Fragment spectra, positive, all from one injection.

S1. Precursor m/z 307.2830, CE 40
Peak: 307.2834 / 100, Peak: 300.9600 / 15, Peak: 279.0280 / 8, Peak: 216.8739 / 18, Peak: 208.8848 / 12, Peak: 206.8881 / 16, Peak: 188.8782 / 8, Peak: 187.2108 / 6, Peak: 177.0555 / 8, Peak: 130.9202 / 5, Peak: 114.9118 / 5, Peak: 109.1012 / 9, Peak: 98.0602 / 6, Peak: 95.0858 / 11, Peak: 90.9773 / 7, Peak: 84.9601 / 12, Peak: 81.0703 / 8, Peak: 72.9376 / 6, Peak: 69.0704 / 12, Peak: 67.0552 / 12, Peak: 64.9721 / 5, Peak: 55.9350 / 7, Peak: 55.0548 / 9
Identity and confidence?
Best ion formula, uncertain: C20H36NO+. What was isolated is the M+1 isotope of that ion. The spectrum may be mixed. RT 0.7 min.

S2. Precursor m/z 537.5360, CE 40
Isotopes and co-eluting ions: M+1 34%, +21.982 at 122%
Peak: 537.5291 / 18, Peak: 333.3286 / 7, Peak: 305.1342 / 7, Peak: 300.9690 / 20, Peak: 299.3061 / 17 (C18H39N2O+), Peak: 282.2789 / 100 (C18H36NO+), Peak: 281.2944 / 26 (C18H37N2+), Peak: 214.8787 / 69, Peak: 214.8542 / 13, Peak: 184.0739 / 6, Peak: 57.0707 / 7 (C4H9+), Peak: 56.9605 / 6
What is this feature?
C34H69N2O2+; most likely C34H68N2O2 as [M+H]+. No structure assigned. Class: Fatty Acyls. (p = 0.79). RT 0.7 min.
Candidates for C34H68N2O2 [M+H]+, with the chance of each: N-[2-(hexadecanoylamino)ethyl]hexadecanamide, CCCCCCCCCCCCCCCC(=O)NCCNC(=O)CCCCCCCCCCCCCCC, p=0.46; 2-hexyl-N-[2-(2-hexyldecanoylamino)ethyl]decanamide, CCCCCCCCC(CCCCCC)C(=O)NCCNC(=O)C(CCCCCC)CCCCCCCC, p=0.04; other, p=0.50

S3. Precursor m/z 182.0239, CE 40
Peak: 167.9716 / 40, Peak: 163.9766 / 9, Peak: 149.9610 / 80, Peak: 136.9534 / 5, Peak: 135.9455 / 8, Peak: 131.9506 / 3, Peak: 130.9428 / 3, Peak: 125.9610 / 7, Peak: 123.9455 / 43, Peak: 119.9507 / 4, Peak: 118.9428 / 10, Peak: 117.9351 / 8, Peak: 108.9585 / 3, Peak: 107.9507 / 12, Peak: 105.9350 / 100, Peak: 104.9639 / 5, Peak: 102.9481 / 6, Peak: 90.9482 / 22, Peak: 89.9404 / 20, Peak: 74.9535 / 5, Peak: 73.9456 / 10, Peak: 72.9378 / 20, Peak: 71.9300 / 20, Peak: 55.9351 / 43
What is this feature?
Reads as inorganic or metal-containing ion. (p = 0.80) The spectrum may be mixed. RT 0.7 min.

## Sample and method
Organism or sample type: Triticum aestivum
Instrument: Thermo Q Exactive HF-X Orbitrap
Sample: method: positive polarity, C18; strain: Zhengmai 7698; extract: 80% methanol; material: grain; cultivar: ZM7698; chromatography: Reversed phase; Thermo Hypersil GOLD C18 (100 x 2.1mm, 1.9um)
Title: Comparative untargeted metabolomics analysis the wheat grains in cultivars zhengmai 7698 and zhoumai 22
